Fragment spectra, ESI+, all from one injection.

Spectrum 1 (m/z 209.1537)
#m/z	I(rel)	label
81.0702	13	C6H9+
84.9600	35
85.0652	7	C5H9O+
91.0544	7	C7H7+
93.0700	16	C7H9+
95.0492	14	C6H7O+
95.0857	11	C7H11+
102.9703	11
105.0700	7	C8H9+
107.0859	25	C8H11+
109.0650	70	C7H9O+
109.1015	15	C8H13+
111.0808	7	C7H11O+ (C6H10O lost)
119.0859	8	C9H11+ (C4H10O2 lost)
120.9811	6
121.1014	16	C9H13+ (C4H8O2 lost)
123.0806	11	C8H11O+ (C5H10O lost)
123.1170	16	C9H15+ (C4H6O2 lost)
131.0858	14	C10H11+ (C3H10O2 lost)
133.1014	25	C10H13+ (C3H8O2 lost)
135.0810	16	C9H11O+ (C4H10O lost)
135.1168	15	C10H15+ (C3H6O2 lost)
143.9968	11
145.0005	6
147.1174	6	C11H15+ (C2H6O2 lost)
149.0968	16	C10H13O+ (C3H8O lost)
149.1327	12	C11H17+ (C2H4O2 lost)
151.0759	8	C9H11O2+ (C4H10 lost)
151.1120	72	C10H15O+ (C3H6O lost)
153.0913	8	C9H13O2+ (C4H8 lost)
163.1116	14	C11H15O+ (C2H6O lost)
163.1483	16	C12H19+ (CH2O2 lost)
173.1327	22	C13H17+ (2 H2O lost)
191.1071	6
191.1434	31	C13H19O+ (H2O lost)
209.1544	100	C13H21O2+ (precursor)
-> C13H21O2+; most likely C13H20O2 as [M+H]+. No structure assigned. RT 8.4 min.

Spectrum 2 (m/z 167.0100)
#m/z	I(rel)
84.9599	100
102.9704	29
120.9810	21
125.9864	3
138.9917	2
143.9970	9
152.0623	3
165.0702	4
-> Reads as calcium adduct ion (CaC3H8N2O2Na+). RT 8.4 min.

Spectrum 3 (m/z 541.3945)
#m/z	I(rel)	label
97.0651	2
99.0805	2
101.0963	3
115.0751	11	C6H11O2+
117.0911	100	C6H13O2+
131.0704	4
175.1332	33	C9H19O3+
233.1745	8	C12H25O4+
447.3459	14
448.3481	3
-> Tentatively PPG (9), CC(O)COC(C)COC(C)COC(C)COC(C)COC(C)COC(C)COC(C)COC(C)CO (C27H56O10, [M+H]+). Class: Organooxygen compounds. RT 8.5 min.
Chance of each structure for C27H56O10 [M+H]+: 67% PPG (9), CC(O)COC(C)COC(C)COC(C)COC(C)COC(C)COC(C)COC(C)COC(C)CO | 33% other

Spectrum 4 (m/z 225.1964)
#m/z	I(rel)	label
81.0702	16	C6H9+
83.0858	12	C6H11+
93.0702	12	C7H9+
95.0494	7	C6H7O+
95.0857	17	C7H11+
99.0442	14
100.1122	36	C6H14N+
105.0700	12	C8H9+
107.0858	19	C8H11+
109.0650	12	C7H9O+
109.1013	52	C8H13+
118.8804	7
119.0856	18	C9H11+
120.8785	18
121.1013	18	C9H13+
123.0807	21	C8H11O+
123.1172	12	C9H15+
133.1015	16	C10H13+ (C3H12N2O lost)
137.0965	15	C9H13O+ (C4H12N2 lost)
137.1324	10	C10H17+ (C3H8N2O lost)
143.1181	8	C7H15N2O+ (C6H10 lost)
147.0809	12
147.1171	19	C11H15+ (C2H10N2O lost)
149.0969	7
151.1119	17	C10H15O+ (C3H10N2 lost)
161.0964	13
161.1328	23	C12H17+ (CH8N2O lost)
163.1126	8
165.0916	18
165.1277	18	C11H17O+ (C2H8N2 lost)
173.0135	14
179.1434	18	C12H19O+ (CH6N2 lost)
182.0195	30
189.1278	34
207.1381	31
225.1967	100	C13H25N2O+ (precursor)
-> Tentatively Dicyclohexylurea, O=C(NC1CCCCC1)NC1CCCCC1 (C13H24N2O, [M+H]+). This scan alone may not settle the call. RT 8.5 min.
Chance of each structure for C13H24N2O [M+H]+: 66% Dicyclohexylurea, O=C(NC1CCCCC1)NC1CCCCC1 | 34% other

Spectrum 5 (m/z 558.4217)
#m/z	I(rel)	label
81.0701	3
87.0441	4	C4H7O2+
89.0600	16	C4H9O2+
89.9515	3
99.0804	5	C6H11O+
101.0960	4
103.0753	5	C5H11O2+
110.0396	3
115.0754	20	C6H11O2+
117.0547	16	C5H9O3+
117.0911	100	C6H13O2+
131.0705	77	C6H11O3+
133.0863	13	C6H13O3+
137.9756	3
139.1119	14	C9H15O+
140.0686	4
145.0861	5	C7H13O3+
153.8299	3
171.1385	13	C10H19O2+
174.9299	3
175.1330	39	C9H19O3+
233.1750	17	C12H25O4+
291.2177	3
447.3469	7
448.3459	4
-> Tentatively PPG (9), CC(O)COC(C)COC(C)COC(C)COC(C)COC(C)COC(C)COC(C)COC(C)CO or a related isomer (C27H56O10, [M+NH4]+). RT 8.5 min.
Chance of each structure for C27H56O10 [M+NH4]+: 47% PPG (9), CC(O)COC(C)COC(C)COC(C)COC(C)COC(C)COC(C)COC(C)COC(C)CO | 53% other

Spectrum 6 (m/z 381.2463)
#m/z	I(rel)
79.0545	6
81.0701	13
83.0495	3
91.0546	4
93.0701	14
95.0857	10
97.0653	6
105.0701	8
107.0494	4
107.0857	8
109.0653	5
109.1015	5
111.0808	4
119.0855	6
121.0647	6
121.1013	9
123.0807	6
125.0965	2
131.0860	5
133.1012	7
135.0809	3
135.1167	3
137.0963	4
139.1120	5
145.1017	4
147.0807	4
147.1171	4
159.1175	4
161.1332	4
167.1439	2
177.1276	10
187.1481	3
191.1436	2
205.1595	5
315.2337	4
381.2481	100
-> Candidate ion formulas, none certain: C22H37O3S+, score 0.51. Under C22H37O3S+: main product ions: 205.1595 C14H21O+, 191.1436 C13H19O+, 187.1481 C14H19+, 177.1276 C12H17O+, 167.1439 C11H19O+, 161.1332 C12H17+, 159.1175 C12H15+, 147.1171 C11H15+, 147.0807 C10H11O+, 145.1017 C11H13+, 139.1120 C9H15O+, 137.0963 C9H13O+, 135.1167 C10H15+, 135.0809 C9H11O+, 133.1012 C10H13+, 131.0860 C10H11+, 125.0965 C8H13O+, 123.0807 C8H11O+, 121.1013 C9H13+, 121.0647 C8H9O+, 119.0855 C9H11+, 111.0808 C7H11O+, 109.1015 C8H13+, 109.0653 C7H9O+, 107.0857 C8H11+, 107.0494 C7H7O+, 105.0701 C8H9+, 97.0653 C6H9O+, 95.0857 C7H11+, 93.0701 C7H9+, 91.0546 C7H7+, 83.0495 C5H7O+, 81.0701 C6H9+, 79.0545 C6H7+. RT 8.6 min.

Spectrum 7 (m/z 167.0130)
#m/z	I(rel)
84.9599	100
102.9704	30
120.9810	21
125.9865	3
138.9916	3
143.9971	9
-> Likely inorganic or metal-containing ion. RT 8.6 min.

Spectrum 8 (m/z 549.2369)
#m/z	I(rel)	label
79.0544	5	C6H7+
81.0701	9	C6H9+
85.0649	5	C5H9O+
91.0543	13	C7H7+
93.0699	7	C7H9+
95.0856	6	C7H11+
99.0805	9	C6H11O+
105.0700	11	C8H9+
107.0856	7	C8H11+
109.0285	8	C6H5O2+
111.0442	4
117.0699	6	C9H9+
119.0856	17	C9H11+
121.1013	23	C9H13+
127.0391	7	C6H7O3+
131.0856	18	C10H11+
133.1013	56	C10H13+
135.1169	19	C10H15+
143.0858	5	C11H11+
145.1013	16	C11H13+
147.1169	42	C11H15+
149.0963	6	C10H13O+
157.1014	10	C12H13+
159.1170	5	C12H15+
171.1169	17	C13H15+
185.1326	6	C14H17+
187.1484	5	C14H19+
189.1639	7	C14H21+
191.0010	7	C6H7O5S+
203.1435	7	C14H19O+
203.1797	16	C15H23+
213.1640	81	C16H21+
231.1746	100	C16H23O+
305.2110	9	C19H29O3+
323.2218	57	C19H31O4+
549.2358	5	C25H41O11S+ (precursor)
-> Tentatively the lipid SQMG 16:4 (C25H40O11S, [M+H]+). RT 8.6 min.

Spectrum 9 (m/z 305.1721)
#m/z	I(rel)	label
79.0546	3	C6H7+
81.0701	2	C6H9+
91.0544	5	C7H7+
93.0699	3	C7H9+
95.0859	3	C7H11+
97.0652	1	C6H9O+
105.0700	14	C8H9+
107.0856	3	C8H11+
109.0650	1	C7H9O+
109.1015	2	C8H13+
113.0598	2	C6H9O2+
117.0699	3	C9H9+
119.0860	5	C9H11+
121.1010	3	C9H13+
123.0806	3	C8H11O+
129.0547	1	C6H9O3+
129.0699	2	C10H9+
131.0856	4	C10H11+
133.1013	9	C10H13+
135.1170	2	C10H15+
143.0860	2	C11H11+
145.1014	4	C11H13+
147.1170	9	C11H15+
149.0965	2	C10H13O+
157.1013	2	C12H13+
159.1165	2	C12H15+
161.0961	1	C11H13O+
171.1176	4	C13H15+
173.1327	1	C13H17+
175.1124	1	C12H15O+
187.1481	1	C14H19+
213.1639	8	C16H21+ (H5NaO4 lost)
231.1752	3	C16H23O+ (H3NaO3 lost)
287.1636	3
287.1979	1
305.1723	100	C16H26NaO4+ (precursor)
-> Best ion formula, uncertain: C16H26NaO4+. RT 8.6 min.

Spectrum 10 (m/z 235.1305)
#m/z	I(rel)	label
81.0701	14	C6H9+
93.0699	16	C7H9+
95.0494	9	C6H7O+
95.0855	20	C7H11+
105.0700	18	C8H9+
107.0856	16	C8H11+
109.1015	14	C8H13+
119.0858	27	C9H11+
121.1014	22	C9H13+
123.0807	11	C8H11O+
131.0859	10	C10H11+
133.1013	25	C10H13+
135.0807	10	C9H11O+
135.1169	8	C10H15+
147.1171	29	C11H15+ (CH5NaO3 lost)
149.1333	15	C11H17+ (CH3NaO3 lost)
151.0756	20	C9H11O2+ (C3H9NaO lost)
151.1120	12	C10H15O+ (C2H5NaO2 lost)
157.1017	14	C12H13+ (H7NaO3 lost)
159.1171	9	C12H15+ (H5NaO3 lost)
161.0963	14	C11H13O+ (CH7NaO2 lost)
161.1324	8	C12H17+ (H3NaO3 lost)
173.1326	9
175.1123	31	C12H15O+ (H5NaO2 lost)
175.1482	15
179.1070	36	C11H15O2+ (CH5NaO lost)
189.0432	9
189.1274	11
189.1638	24
193.1225	14	C12H17O2+ (H3NaO lost)
199.1484	11
203.0706	9
207.1390	8
217.1233	13
217.1595	28
235.1315	100	C12H20NaO3+ (precursor)
-> Best ion formula, uncertain: C12H20NaO3+. RT 8.6 min.

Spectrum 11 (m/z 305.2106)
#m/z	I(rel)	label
81.0702	5	C6H9+
83.0494	2
91.0544	5	C7H7+
93.0700	5	C7H9+
95.0857	4	C7H11+
97.0648	2
105.0701	17	C8H9+
107.0860	5	C8H11+
109.0648	2
113.0599	68	C6H9O2+
114.0633	37
117.0705	2
119.0858	6	C9H11+
121.1014	6	C9H13+
123.0807	6	C8H11O+
125.0960	2
129.0702	2
131.0857	5	C10H11+
133.1015	13	C10H13+
135.0803	2
135.1173	4	C10H15+
143.0862	4	C11H11+
145.1013	6	C11H13+
147.1170	10	C11H15+
157.1012	5	C12H13+
159.1175	2
171.1169	6	C13H15+
173.1330	4	C13H17+
185.1326	5	C14H17+
187.1481	2
213.1643	9	C16H21+ (C3H8O3 lost)
227.1440	2
231.1739	2
259.1707	2
287.1652	2
305.2090	100	C19H29O3+ (precursor)
-> Best ion formula, uncertain: C19H29O3+. RT 8.6 min.

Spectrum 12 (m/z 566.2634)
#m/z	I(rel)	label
79.0545	12	C6H7+
81.0701	17	C6H9+
85.0649	6	C5H9O+
91.0543	31	C7H7+
93.0700	17	C7H9+
95.0856	13	C7H11+
99.0805	10	C6H11O+
105.0700	26	C8H9+
107.0856	14	C8H11+
117.0699	12	C9H9+
119.0857	32	C9H11+
121.1013	40	C9H13+
129.0699	8	C10H9+
131.0857	39	C10H11+
133.1013	81	C10H13+
135.0805	7	C9H11O+
135.1169	28	C10H15+
143.0857	9	C11H11+
145.1013	31	C11H13+
147.1170	60	C11H15+
149.0963	12	C10H13O+
157.1014	17	C12H13+
159.1170	9	C12H15+
171.1170	33	C13H15+
185.1327	10	C14H17+
187.1482	7	C14H19+
189.1274	6	C13H17O+
189.1638	9	C14H21+
191.0010	7	C6H7O5S+
203.1434	8	C14H19O+
203.1797	17	C15H23+
213.1640	100	C16H21+
231.1746	81	C16H23O+
305.2110	7	C19H29O3+
323.2220	24	C19H31O4+
447.3473	7
-> Tentatively the lipid SQMG 16:4 (C25H40O11S, [M+NH4]+). RT 8.6 min.

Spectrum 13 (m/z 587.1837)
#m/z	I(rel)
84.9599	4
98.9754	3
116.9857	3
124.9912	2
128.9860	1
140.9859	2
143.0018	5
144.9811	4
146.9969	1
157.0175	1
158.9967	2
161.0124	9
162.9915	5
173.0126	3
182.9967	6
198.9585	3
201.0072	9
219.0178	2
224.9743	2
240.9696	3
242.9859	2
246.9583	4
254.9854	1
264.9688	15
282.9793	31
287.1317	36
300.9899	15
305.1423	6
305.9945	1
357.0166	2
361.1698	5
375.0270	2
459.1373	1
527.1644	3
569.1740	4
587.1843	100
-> Mass differences fit H2O to 569.1740. Candidate ion formulas, none certain: C24H35N4O9S2+, score 0.11. RT 8.6 min.

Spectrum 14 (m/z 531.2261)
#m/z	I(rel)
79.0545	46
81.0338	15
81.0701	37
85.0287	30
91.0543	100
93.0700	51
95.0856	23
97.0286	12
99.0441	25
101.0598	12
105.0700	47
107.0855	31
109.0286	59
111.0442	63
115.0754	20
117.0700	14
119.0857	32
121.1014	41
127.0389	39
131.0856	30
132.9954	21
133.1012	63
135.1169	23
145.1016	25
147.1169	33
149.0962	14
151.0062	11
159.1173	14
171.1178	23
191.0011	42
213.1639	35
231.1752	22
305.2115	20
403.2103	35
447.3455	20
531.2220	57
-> Candidate ion formulas, none certain: C25H39O10S+, score 0.64. Under C25H39O10S+: fragment formulas: 403.2103 C23H31O6+, 305.2115 C19H29O3+, 231.1752 C16H23O+, 213.1639 C16H21+, 191.0011 C6H7O5S+, 171.1178 C13H15+, 159.1173 C12H15+, 151.0062 C4H7O4S+, 149.0962 C10H13O+, 147.1169 C11H15+, 145.1016 C11H13+, 135.1169 C10H15+, 133.1012 C10H13+, 132.9954 C4H5O3S+, 131.0856 C10H11+, 127.0389 C6H7O3+, 121.1014 C9H13+, 119.0857 C9H11+, 117.0700 C9H9+, 115.0754 C6H11O2+, 111.0442 C6H7O2+, 109.0286 C6H5O2+, 107.0855 C8H11+, 105.0700 C8H9+, 101.0598 C5H9O2+, 99.0441 C5H7O2+, 97.0286 C5H5O2+, 95.0856 C7H11+, 93.0700 C7H9+, 91.0543 C7H7+, 85.0287 C4H5O2+, 81.0701 C6H9+, 81.0338 C5H5O+, 79.0545 C6H7+. RT 8.6 min.

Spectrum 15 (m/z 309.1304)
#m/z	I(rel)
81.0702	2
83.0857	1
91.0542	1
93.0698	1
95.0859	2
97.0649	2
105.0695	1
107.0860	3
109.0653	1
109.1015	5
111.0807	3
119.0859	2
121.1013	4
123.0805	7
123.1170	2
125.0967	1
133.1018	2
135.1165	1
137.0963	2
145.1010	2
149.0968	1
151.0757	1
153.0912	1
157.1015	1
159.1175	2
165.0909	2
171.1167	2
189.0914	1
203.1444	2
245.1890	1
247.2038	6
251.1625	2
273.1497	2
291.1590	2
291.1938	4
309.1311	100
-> Low-mass fragments fit 171.1167 C13H15+, 159.1175 C12H15+, 157.1015 C12H13+, 149.0968 C10H13O+, 145.1010 C11H13+, 137.0963 C9H13O+, 135.1165 C10H15+, 133.1018 C10H13+, 125.0967 C8H13O+, 123.1170 C9H15+, 123.0805 C8H11O+, 121.1013 C9H13+, 119.0859 C9H11+, 111.0807 C7H11O+, 109.1015 C8H13+, 109.0653 C7H9O+, 107.0860 C8H11+, 105.0695 C8H9+, 97.0649 C6H9O+, 95.0859 C7H11+, 93.0698 C7H9+, 91.0542 C7H7+, 83.0857 C6H11+, 81.0702 C6H9+. RT 8.7 min.

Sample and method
Species: Pseudo-nitzschia hasleana
Mass spectrometer: Q-Exactive
Sample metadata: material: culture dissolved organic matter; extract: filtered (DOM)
Dataset: Pseudonitzschia Metabolomes
Keywords: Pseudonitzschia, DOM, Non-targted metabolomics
